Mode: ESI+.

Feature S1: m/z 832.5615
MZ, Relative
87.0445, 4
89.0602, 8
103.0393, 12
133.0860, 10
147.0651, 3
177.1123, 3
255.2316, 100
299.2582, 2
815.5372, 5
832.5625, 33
Fragments with one fitting formula: 103.0393 C4H7O3+, 89.0602 C4H9O2+. It comes off at 7.6 min.

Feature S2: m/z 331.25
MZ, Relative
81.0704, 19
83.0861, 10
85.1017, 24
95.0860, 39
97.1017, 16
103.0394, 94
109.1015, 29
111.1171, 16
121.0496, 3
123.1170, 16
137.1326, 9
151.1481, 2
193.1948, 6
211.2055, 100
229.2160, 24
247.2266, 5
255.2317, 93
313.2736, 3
Fragments with one fitting formula: 137.1326 C10H17+, 123.1170 C9H15+, 111.1171 C8H15+, 109.1015 C8H13+, 103.0394 C4H7O3+, 97.1017 C7H13+, 95.0860 C7H11+, 85.1017 C6H13+, 83.0861 C6H11+, 81.0704 C6H9+. It comes off at 7.6 min.

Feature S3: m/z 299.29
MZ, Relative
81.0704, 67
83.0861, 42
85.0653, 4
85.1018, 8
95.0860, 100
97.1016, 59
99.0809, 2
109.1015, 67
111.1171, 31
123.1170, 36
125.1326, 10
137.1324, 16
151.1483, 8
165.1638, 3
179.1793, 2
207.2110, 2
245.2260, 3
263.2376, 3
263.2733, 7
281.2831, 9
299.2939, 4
Fragments with one fitting formula: 97.1016 C7H13+, 95.0860 C7H11+, 85.1018 C6H13+, 83.0861 C6H11+, 81.0704 C6H9+. It comes off at 7.7 min.

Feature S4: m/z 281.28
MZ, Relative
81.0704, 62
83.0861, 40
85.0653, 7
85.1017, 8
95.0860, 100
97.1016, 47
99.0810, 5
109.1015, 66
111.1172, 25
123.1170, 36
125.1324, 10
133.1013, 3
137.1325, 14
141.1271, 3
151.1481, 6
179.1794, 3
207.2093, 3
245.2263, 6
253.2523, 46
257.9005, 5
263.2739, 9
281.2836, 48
Fragments with one fitting formula: 81.0704 C6H9+. It comes off at 7.8 min.

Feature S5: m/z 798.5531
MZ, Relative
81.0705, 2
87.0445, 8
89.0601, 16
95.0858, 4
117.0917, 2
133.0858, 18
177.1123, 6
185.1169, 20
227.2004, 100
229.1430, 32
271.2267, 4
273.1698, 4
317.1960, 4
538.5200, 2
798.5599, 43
Fragments with one fitting formula: 89.0601 C4H9O2+, 87.0445 C4H7O2+. Possible markers: 89.0601 (polyethylene glycol unit). It comes off at 7.8 min.

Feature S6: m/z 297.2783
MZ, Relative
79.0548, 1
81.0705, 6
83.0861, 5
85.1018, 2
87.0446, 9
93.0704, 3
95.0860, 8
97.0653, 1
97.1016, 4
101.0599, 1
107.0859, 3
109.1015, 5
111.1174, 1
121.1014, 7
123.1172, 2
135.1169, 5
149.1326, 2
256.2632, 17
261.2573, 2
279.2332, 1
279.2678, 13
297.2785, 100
Fragments with one fitting formula: 123.1172 C9H15+, 111.1174 C8H15+, 109.1015 C8H13+, 101.0599 C5H9O2+, 97.1016 C7H13+, 97.0653 C6H9O+, 95.0860 C7H11+, 93.0704 C7H9+, 87.0446 C4H7O2+, 85.1018 C6H13+, 83.0861 C6H11+, 81.0705 C6H9+, 79.0548 C6H7+. It comes off at 7.9 min.

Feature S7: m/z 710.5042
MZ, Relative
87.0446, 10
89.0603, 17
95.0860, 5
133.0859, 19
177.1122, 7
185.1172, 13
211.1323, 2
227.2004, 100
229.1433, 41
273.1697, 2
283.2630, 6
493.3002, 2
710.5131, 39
Fragments with one fitting formula: 89.0603 C4H9O2+, 87.0446 C4H7O2+. Possible markers: 89.0603 (polyethylene glycol unit). It comes off at 7.9 min.

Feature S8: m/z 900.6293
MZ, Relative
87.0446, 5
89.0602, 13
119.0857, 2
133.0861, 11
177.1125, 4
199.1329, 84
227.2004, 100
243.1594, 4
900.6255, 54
Fragments with one fitting formula: 89.0602 C4H9O2+, 87.0446 C4H7O2+. It comes off at 8.0 min.

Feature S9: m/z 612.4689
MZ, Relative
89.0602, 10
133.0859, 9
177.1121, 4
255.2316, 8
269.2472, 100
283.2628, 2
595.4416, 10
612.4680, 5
Fragments with one fitting formula: 89.0602 C4H9O2+. It comes off at 8.0 min.

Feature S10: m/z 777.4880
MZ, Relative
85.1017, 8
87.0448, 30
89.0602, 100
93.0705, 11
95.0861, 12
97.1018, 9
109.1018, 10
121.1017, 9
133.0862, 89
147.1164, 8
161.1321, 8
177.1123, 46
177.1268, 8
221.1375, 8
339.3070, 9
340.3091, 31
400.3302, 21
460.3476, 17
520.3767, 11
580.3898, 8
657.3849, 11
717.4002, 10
Fragments with one fitting formula: 161.1321 C12H17+, 147.1164 C11H15+, 121.1017 C9H13+, 109.1018 C8H13+, 97.1018 C7H13+, 95.0861 C7H11+, 93.0705 C7H9+, 89.0602 C4H9O2+, 87.0448 C4H7O2+, 85.1017 C6H13+. Possible markers: 89.0602 (polyethylene glycol unit). It comes off at 8.0 min.

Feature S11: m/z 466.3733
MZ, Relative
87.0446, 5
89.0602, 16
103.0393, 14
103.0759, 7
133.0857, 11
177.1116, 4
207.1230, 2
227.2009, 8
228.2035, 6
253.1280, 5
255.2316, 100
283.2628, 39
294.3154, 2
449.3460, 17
Fragments with one fitting formula: 103.0759 C5H11O2+, 103.0393 C4H7O3+, 89.0602 C4H9O2+. Possible markers: 89.0602 (polyethylene glycol unit). It comes off at 8.0 min.

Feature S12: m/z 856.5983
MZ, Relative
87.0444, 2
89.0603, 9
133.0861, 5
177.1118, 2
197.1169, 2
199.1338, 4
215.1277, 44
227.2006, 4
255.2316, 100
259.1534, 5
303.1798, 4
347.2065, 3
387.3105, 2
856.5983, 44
Fragments with one fitting formula: 89.0603 C4H9O2+. It comes off at 8.1 min.

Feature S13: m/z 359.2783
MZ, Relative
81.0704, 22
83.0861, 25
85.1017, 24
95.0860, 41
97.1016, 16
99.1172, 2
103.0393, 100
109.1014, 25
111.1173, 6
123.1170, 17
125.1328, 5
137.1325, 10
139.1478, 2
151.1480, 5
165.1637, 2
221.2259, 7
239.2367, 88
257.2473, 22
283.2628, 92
Fragments with one fitting formula: 151.1480 C11H19+, 137.1325 C10H17+, 125.1328 C9H17+, 123.1170 C9H15+, 111.1173 C8H15+, 109.1014 C8H13+, 103.0393 C4H7O3+, 97.1016 C7H13+, 95.0860 C7H11+, 85.1017 C6H13+, 83.0861 C6H11+, 81.0704 C6H9+. It comes off at 8.2 min.

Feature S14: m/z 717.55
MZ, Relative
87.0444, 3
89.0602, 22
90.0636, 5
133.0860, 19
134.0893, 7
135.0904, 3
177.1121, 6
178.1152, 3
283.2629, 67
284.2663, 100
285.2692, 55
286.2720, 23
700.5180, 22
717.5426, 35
Fragments with one fitting formula: 89.0602 C4H9O2+. Possible markers: 89.0602 (polyethylene glycol unit). It comes off at 8.2 min.

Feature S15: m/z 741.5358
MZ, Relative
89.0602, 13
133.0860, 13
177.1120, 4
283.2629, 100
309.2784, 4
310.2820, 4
Fragments with one fitting formula: 89.0602 C4H9O2+. It comes off at 8.3 min.

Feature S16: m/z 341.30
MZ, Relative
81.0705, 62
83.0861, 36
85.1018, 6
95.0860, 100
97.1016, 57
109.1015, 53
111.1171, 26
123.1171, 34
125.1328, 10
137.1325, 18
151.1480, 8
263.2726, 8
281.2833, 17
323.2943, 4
Fragments with one fitting formula: 151.1480 C11H19+, 137.1325 C10H17+, 125.1328 C9H17+, 123.1171 C9H15+, 111.1171 C8H15+, 109.1015 C8H13+, 97.1016 C7H13+, 95.0860 C7H11+, 85.1018 C6H13+, 83.0861 C6H11+, 81.0705 C6H9+. It comes off at 8.3 min.

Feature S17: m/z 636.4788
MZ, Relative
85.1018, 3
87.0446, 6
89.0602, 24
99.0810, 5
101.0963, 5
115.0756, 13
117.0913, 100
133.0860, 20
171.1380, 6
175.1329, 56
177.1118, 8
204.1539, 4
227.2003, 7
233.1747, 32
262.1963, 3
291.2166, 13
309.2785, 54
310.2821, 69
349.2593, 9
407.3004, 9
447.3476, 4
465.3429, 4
Fragments with one fitting formula: 117.0913 C6H13O2+, 115.0756 C6H11O2+, 89.0602 C4H9O2+, 87.0446 C4H7O2+. Possible markers: 89.0602 (polyethylene glycol unit). It comes off at 8.3 min.

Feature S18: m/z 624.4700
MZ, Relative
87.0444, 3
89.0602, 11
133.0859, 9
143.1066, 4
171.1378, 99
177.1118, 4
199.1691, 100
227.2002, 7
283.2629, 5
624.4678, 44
Fragments with one fitting formula: 89.0602 C4H9O2+. It comes off at 8.4 min.

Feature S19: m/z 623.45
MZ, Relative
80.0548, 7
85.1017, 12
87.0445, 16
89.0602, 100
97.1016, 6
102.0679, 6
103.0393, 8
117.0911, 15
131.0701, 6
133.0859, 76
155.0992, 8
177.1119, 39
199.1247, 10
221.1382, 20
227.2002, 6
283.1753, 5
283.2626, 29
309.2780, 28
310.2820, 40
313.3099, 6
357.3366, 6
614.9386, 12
Fragments with one fitting formula: 117.0911 C6H13O2+, 103.0393 C4H7O3+, 97.1016 C7H13+, 89.0602 C4H9O2+, 87.0445 C4H7O2+, 85.1017 C6H13+. Possible markers: 89.0602 (polyethylene glycol unit). It comes off at 8.4 min.

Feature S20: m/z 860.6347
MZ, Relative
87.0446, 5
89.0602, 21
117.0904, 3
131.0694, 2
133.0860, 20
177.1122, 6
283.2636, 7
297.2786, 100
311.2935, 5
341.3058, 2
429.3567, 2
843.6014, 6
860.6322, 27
Fragments with one fitting formula: 89.0602 C4H9O2+. Possible markers: 89.0602 (polyethylene glycol unit). It comes off at 8.5 min.

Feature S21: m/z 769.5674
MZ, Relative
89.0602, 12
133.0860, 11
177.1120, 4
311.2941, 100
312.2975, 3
Fragments with one fitting formula: 89.0602 C4H9O2+. It comes off at 8.7 min.

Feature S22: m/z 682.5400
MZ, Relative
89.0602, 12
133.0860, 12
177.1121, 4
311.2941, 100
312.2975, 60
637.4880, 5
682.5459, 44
Fragments with one fitting formula: 89.0602 C4H9O2+. It comes off at 8.8 min.

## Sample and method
Source: Homo sapiens
MS platform: Q Exactive
Material: feces
Method: Q Exactive
Dataset: AMG SeedGrant
Keywords: fecal, American gut, uk gut
